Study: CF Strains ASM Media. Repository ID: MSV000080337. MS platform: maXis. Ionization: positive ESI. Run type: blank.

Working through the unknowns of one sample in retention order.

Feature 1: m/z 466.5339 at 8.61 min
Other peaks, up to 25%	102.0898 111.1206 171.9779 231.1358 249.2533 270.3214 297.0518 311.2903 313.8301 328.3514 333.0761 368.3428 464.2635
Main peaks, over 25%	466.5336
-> Best ion formula, uncertain: C32H68N+. A better scan would help confirm this. Some main peaks are unassigned, so the spectrum may be mixed.

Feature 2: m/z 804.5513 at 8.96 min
Other peaks, up to 25%	86.0934 146.9809 284.0068 599.5023 [C39H67O4+] 622.4876 623.4958 624.5037 745.4722 746.4809 [C42H69NO8P+ (loss of C4H10)] 747.4982 [C43H72O8P+ (loss of C3H7N)] 748.4973 [C42H71NO8P+ (loss of C4H8)] 804.5522 [C46H79NO8P+ precursor]
Main peaks, over 25%	184.0743 621.4855
-> Probably PC 38:7, C46H78NO8P, as [M+H]+. Estimated probability 0.87.

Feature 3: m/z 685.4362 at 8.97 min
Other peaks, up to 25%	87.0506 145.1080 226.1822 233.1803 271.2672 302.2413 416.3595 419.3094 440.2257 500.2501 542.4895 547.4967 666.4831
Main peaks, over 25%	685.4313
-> The ion is C42H63NaO4P+. This ion alone may not settle the call.

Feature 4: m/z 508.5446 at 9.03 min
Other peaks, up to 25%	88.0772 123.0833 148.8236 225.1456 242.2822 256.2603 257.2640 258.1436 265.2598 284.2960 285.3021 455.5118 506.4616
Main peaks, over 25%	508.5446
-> Best ion formula, uncertain: C34H70NO+. A better scan would help confirm this.

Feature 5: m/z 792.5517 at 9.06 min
Other peaks, up to 25%	91.0551 [C7H7+] 107.0841 117.0695 [C9H9+] 120.9708 141.1647 [C10H21+] 146.9790 149.1292 341.3084 406.3297 [C25H44NO3+] 653.5520 [C43H73O4+] 654.5471
Main peaks, over 25%	184.0720 [C5H15NO4P+] 651.5323 652.5413 [C39H75NO4P+]
-> Best ion formula, uncertain: C45H79NO8P+. Estimated probability 0.87.

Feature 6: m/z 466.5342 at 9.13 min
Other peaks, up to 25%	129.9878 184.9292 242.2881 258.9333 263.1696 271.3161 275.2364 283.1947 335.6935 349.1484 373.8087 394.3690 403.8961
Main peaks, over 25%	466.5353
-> Best ion formula, uncertain: C32H68N+.

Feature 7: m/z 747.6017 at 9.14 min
Other peaks, up to 25%	81.0161 95.0861 [C7H11+] 135.1212 185.0735 387.2899 495.4551 [C30H59N2O3+] 575.4950 602.5143 [C38H68NO4+] 603.5410 603.5922 604.5439 [C35H75NO4P+] 605.5522 676.9563
Main peaks, over 25%	184.0733 [C5H15NO4P+]
-> Best ion formula, uncertain: C41H84N2O7P+.

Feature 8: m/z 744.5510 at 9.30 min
Other peaks, up to 25%	97.1009 [C7H13+] 263.2411 267.2711 314.2887 339.2868 [C21H39O3+] 340.2908 575.5014 [C37H67O4+] 604.5402 [C35H75NO4P+] 605.5464 744.5471
Main peaks, over 25%	184.0725 [C5H15NO4P+] 601.5143 602.5196 603.5325 [C39H71O4+]
-> Best ion formula, uncertain: C41H79NO8P+. Estimated probability 0.74.

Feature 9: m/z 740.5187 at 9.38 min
Other peaks, up to 25%	95.0880 110.1046 306.2749 575.5110 597.4832 599.5027 [C39H67O4+] 600.5046 740.5179 [C41H75NO8P+ precursor]
Main peaks, over 25%	164.0081 184.0740 [C5H15NO4P+] 601.5142 602.5227 603.5341 [C39H71O4+] 695.4702 [C39H68O8P+ (loss of C2H7N)]
-> Best ion formula, uncertain: C41H75NO8P+. A better scan would help confirm this. Estimated probability 0.78.

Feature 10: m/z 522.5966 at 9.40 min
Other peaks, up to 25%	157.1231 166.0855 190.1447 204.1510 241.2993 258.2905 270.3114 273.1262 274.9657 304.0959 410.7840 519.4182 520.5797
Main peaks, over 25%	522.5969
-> Best ion formula, uncertain: C36H76N+.

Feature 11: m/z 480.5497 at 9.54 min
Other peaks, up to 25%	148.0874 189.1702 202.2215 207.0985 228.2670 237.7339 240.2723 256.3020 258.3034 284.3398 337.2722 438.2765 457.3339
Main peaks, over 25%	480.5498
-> Best ion formula, uncertain: C33H70N+.

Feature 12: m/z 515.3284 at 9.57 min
Other peaks, up to 25%	139.0800 271.1061 277.1555 [C13H26O4P+] 277.2350 315.7841 385.1933 [C23H30O3P+] 404.2038 442.2459 460.2717
Main peaks, over 25%	197.0361 [C9H10O3P+] 291.0781 [C15H16O4P+] 347.1371 403.2031 [C23H32O4P+] 459.2690 [C27H40O4P+ (loss of C4H8)]
-> Best ion formula, uncertain: C31H48O4P+. A better scan would help confirm this. Estimated probability 0.72.

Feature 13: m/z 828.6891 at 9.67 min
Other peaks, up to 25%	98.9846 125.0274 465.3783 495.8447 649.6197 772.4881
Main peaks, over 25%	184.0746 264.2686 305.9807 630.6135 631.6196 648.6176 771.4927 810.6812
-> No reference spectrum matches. Formula: undetermined. Neutral losses: H2O to 810.6812.

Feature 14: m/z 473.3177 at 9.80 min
Other peaks, up to 25%	173.0954 211.0996 231.1506 252.0575 306.1311 307.1351 362.1977 363.2538 417.2521 [C25H38O3P+ (loss of C4H8)] 471.3320 473.3149 [C29H46O3P+ precursor]
Main peaks, over 25%	249.0659 [C13H14O3P+] 305.1297 [C17H22O3P+] 361.1938 [C21H30O3P+]
-> Likely formula C29H45O3P ([M+H]+, ion C29H46O3P+). Estimated probability 0.89.
Chance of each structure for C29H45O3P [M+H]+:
  CC(C)(C)c1ccc(OP(C)(=O)Oc2ccc(C(C)(C)C)cc2C(C)(C)C)c(C(C)(C)C)c1, p=0.25
  bis(2,4-ditert-butylphenyl) methyl phosphite, COP(Oc1ccc(C(C)(C)C)cc1C(C)(C)C)Oc1ccc(C(C)(C)C)cc1C(C)(C)C, p=0.14
  Cc1cc(C(C)(C)C)c(OP(O)Oc2ccc(C(C)(C)C)cc2C(C)(C)C)c(C(C)(C)C)c1, p=0.11
  none of these, p=0.50

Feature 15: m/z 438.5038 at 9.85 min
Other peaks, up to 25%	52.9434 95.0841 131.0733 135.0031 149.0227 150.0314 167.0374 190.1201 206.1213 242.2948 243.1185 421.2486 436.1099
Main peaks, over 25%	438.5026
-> Best ion formula, uncertain: C30H64N+. A better scan would help confirm this.

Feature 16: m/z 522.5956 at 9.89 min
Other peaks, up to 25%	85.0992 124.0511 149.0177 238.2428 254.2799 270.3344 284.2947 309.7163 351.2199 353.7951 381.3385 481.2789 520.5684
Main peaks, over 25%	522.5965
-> Best ion formula, uncertain: C36H76N+. A better scan would help confirm this.

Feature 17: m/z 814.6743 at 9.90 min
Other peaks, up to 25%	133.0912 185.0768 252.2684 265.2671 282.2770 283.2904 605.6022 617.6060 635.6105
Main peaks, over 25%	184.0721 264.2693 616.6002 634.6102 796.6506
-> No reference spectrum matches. Formula: undetermined. Neutral losses: C6H12O6 to 634.6102.

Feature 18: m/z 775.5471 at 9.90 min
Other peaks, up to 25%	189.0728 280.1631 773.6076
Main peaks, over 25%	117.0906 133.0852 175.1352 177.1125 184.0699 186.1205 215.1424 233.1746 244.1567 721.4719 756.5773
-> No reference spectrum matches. Formula: undetermined.

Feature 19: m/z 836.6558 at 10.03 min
Other peaks, up to 25%	126.0050 185.0760 186.1151 267.1217 575.5302 598.4991 [C35H69NO4P+] 630.6044 721.4801 780.6552 781.5408 834.6047
Main peaks, over 25%	184.0733 [C5H15NO4P+] 780.5540 836.6535 [C49H91NO7P+ precursor]
-> Best ion formula, uncertain: C49H91NO7P+. Estimated probability 0.57.

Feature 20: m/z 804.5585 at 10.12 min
Other peaks, up to 25%	68.0556 117.0876 124.9939 146.9836 [C4H4O4P+] 186.1244 [C11H17NNa+] 300.3086 601.5118 623.4996 624.5168 758.7224 804.5480 [C44H80NNaO8P+ precursor]
Main peaks, over 25%	184.0735 291.2119 [C22H27+] 747.4912 [C41H73NaO8P+ (loss of C3H7N)]
-> Best ion formula, uncertain: C44H80NNaO8P+. This ion alone may not settle the call. Estimated probability 0.71.

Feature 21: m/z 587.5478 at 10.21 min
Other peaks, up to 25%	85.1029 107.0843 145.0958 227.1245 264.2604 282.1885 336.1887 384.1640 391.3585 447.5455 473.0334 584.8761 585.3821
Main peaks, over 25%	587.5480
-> Best ion formula, uncertain: C36H72N2NaO2+. This ion alone may not settle the call.

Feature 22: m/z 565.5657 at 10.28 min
Other peaks, up to 25%	247.2457 281.2950 [C18H37N2+] 282.3222 299.3051 [C18H39N2O+] 309.3247 [C20H41N2+] 311.3131 312.3201 328.3412 339.1292 350.1852
Main peaks, over 25%	282.2789 [C18H36NO+] 283.2824 310.3099 [C20H40NO+] 327.3360 [C20H43N2O+]
-> Best ion formula, uncertain: C36H73N2O2+. Estimated probability 0.57.
Chance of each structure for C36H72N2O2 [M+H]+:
  N-[4-(hexadecanoylamino)butyl]hexadecanamide, CCCCCCCCCCCCCCCC(=O)NCCCCNC(=O)CCCCCCCCCCCCCCC, p=0.19
  N-[2-(hexadecanoylamino)ethyl]octadecanamide, CCCCCCCCCCCCCCCCCC(=O)NCCNC(=O)CCCCCCCCCCCCCCC, p=0.15
  none of these, p=0.66

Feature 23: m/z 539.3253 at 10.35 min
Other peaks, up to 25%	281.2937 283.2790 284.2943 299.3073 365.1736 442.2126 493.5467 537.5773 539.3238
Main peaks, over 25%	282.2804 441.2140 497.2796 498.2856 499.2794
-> Best ion formula, uncertain: C31H49NaO4P+. This ion alone may not settle the call.

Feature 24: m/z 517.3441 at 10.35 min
Other peaks, up to 25%	147.1167 [C11H15+] 179.0699 187.0682 253.0432 302.2825 307.1485 308.1115 419.2407 514.5229 515.1824
Main peaks, over 25%	251.0450 [C12H12O4P+] 307.1072 [C16H20O4P+] 363.1723 [C20H28O4P+] 515.3553
-> Likely formula C31H49O4P ([M+H]+, ion C31H50O4P+). A better scan would help confirm this. Estimated probability 0.88.
Chance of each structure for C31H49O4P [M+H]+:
  CC(C)OP(=O)(Oc1ccc(C(C)(C)C)cc1C(C)(C)C)Oc1ccc(C(C)(C)C)cc1C(C)(C)C (in silico), p=0.13
  CCCOP(=O)(Oc1ccc(C(C)(C)C)cc1C(C)(C)C)Oc1ccc(C(C)(C)C)cc1C(C)(C)C (in silico), p=0.06
  none of these, p=0.81

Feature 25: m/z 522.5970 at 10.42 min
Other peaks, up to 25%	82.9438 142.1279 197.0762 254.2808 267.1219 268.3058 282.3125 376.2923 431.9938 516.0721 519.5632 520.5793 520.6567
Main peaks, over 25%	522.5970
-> Best ion formula, uncertain: C36H76N+.

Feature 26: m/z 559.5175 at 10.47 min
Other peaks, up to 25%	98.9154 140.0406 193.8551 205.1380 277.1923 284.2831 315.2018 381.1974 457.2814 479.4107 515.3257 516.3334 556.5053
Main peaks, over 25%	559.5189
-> Best ion formula, uncertain: C34H68N2NaO2+. This ion alone may not settle the call.

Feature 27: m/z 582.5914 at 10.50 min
Other peaks, up to 25%	87.0450 [C4H7O2+] 88.0456 108.9999 271.2769 283.2808 300.3055 312.2900 [C19H38NO2+] 482.5759 493.5558 517.3235 537.5410
Main peaks, over 25%	281.2933 [C18H37N2+] 282.2801 [C18H36NO+] 299.3072 [C18H39N2O+]
-> Best ion formula, uncertain: C36H76N3O2+. This ion alone may not settle the call. Estimated probability 0.85.

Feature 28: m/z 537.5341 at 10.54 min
Other peaks, up to 25%	281.2942 [C18H37N2+] 283.2821 284.2859 299.3051 [C18H39N2O+] 300.3097 309.3283 310.3109
Main peaks, over 25%	282.2793 [C18H36NO+]
-> Tentatively N-[2-(hexadecanoylamino)ethyl]hexadecanamide, CCCCCCCCCCCCCCCC(=O)NCCNC(=O)CCCCCCCCCCCCCCC or a related isomer (C34H68N2O2, [M+H]+). Class: Fatty Acyls. Estimated probability 0.67.
Chance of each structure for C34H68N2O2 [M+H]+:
  N-[2-(hexadecanoylamino)ethyl]hexadecanamide, CCCCCCCCCCCCCCCC(=O)NCCNC(=O)CCCCCCCCCCCCCCC, p=0.67
  none of these, p=0.33

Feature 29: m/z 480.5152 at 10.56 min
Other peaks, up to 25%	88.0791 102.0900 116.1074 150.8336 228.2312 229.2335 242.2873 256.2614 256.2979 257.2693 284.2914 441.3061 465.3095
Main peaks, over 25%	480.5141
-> Best ion formula, uncertain: C32H66NO+. A better scan would help confirm this.
